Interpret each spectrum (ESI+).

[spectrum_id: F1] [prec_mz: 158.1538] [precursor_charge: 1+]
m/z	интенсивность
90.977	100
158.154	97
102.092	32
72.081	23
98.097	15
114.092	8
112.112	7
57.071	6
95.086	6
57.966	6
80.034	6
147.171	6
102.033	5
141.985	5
Ion C9H20NO+, likely [M+H]+ of C9H19NO; structure open. RT = 6.9 min

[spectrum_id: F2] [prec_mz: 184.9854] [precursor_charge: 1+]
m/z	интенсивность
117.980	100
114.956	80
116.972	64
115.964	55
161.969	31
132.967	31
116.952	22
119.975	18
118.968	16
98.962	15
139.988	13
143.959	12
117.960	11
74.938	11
Reads as inorganic or metal-containing ion. This scan alone may not settle the call. RT = 6.9 min

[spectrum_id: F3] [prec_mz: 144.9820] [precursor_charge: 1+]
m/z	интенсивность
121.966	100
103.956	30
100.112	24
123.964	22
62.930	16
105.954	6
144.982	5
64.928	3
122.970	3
Reads as inorganic or metal-containing ion. RT = 7.0 min

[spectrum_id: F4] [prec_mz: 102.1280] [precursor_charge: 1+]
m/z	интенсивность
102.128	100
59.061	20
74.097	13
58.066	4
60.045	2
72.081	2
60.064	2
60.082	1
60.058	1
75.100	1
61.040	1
Ion formula C6H16N+; adduct and structure open. RT = 7.0 min

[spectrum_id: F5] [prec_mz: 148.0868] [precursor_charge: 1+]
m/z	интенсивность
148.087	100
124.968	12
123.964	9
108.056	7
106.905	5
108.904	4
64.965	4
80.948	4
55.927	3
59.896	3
Ion formula probably C8H10N3+. This scan alone may not settle the call. RT = 7.0 min

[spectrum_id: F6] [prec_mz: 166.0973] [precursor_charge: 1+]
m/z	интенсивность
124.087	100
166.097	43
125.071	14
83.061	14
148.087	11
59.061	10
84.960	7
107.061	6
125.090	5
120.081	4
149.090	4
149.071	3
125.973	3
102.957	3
Ion C8H12N3O+, likely [M+H]+ of C8H11N3O; structure open. RT = 7.0 min.
Assigned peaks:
  59.061: C2H7N2+ (C6H5NO lost)
  83.061: C4H7N2+ (C4H5NO lost)
  107.061: C6H7N2+ (C2H5NO lost)
  124.087: C6H10N3+ (C2H2O lost)
  125.071: C6H9N2O+ (C2H3N lost)
  148.087: C8H10N3+ (H2O lost)
  166.097: C8H12N3O+ precursor
Candidates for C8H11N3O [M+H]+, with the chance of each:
  N-(2,5-dimethylpyrimidin-4-yl)acetamide, CC(=O)Nc1nc(C)ncc1C (in silico) (9%)
  CC(=O)Nc1cnc(C)nc1C (in silico) (4%)
  CC(=O)Nc1nc(C)cnc1C (in silico) (4%)
  none of these (83%)

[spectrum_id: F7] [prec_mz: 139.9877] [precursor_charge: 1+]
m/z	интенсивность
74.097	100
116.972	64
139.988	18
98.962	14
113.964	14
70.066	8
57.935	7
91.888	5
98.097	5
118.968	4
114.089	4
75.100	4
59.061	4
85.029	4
Reads as inorganic or metal-containing ion. RT = 7.0 min

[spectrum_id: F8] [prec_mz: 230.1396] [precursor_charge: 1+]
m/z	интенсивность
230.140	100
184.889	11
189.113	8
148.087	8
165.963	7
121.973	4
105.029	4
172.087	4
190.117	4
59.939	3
Ion formula C12H16N5+; adduct and structure open. This scan alone may not settle the call. RT = 7.0 min

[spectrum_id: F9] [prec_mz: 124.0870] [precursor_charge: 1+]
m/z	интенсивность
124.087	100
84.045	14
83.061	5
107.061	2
Ion formula C6H10N3+; adduct and structure open. RT = 7.0 min

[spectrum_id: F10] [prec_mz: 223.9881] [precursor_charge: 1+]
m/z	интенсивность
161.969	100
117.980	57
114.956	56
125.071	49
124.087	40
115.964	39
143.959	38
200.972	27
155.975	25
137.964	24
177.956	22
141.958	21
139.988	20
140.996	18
Reads as inorganic or metal-containing ion. RT = 7.1 min

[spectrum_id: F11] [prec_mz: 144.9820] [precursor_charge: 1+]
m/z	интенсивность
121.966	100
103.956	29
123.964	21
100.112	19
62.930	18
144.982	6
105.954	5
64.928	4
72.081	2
Reads as inorganic or metal-containing ion. RT = 7.2 min

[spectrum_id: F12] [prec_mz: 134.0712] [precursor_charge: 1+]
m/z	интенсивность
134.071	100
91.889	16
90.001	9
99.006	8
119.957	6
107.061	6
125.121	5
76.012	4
Ion formula probably C7H8N3+. This scan alone may not settle the call. RT = 7.3 min

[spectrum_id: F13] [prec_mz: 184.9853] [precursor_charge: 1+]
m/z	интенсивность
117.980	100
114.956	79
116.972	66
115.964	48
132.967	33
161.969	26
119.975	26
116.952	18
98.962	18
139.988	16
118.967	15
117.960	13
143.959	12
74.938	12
Reads as inorganic or metal-containing ion. RT = 7.3 min

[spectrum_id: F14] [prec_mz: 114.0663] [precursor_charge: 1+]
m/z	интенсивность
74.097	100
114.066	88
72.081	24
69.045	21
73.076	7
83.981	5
Precursor loses CH3NO to 69.045. RT = 7.3 min

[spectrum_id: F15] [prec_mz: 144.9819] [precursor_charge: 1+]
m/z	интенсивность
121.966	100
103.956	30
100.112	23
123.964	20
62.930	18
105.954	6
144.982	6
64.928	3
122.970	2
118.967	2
Reads as inorganic or metal-containing ion. RT = 7.3 min

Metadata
Organism or sample type: Homo sapiens
Acquired on: Q Exactive
Study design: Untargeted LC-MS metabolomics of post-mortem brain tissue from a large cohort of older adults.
This injection: material: brain tissue
Study: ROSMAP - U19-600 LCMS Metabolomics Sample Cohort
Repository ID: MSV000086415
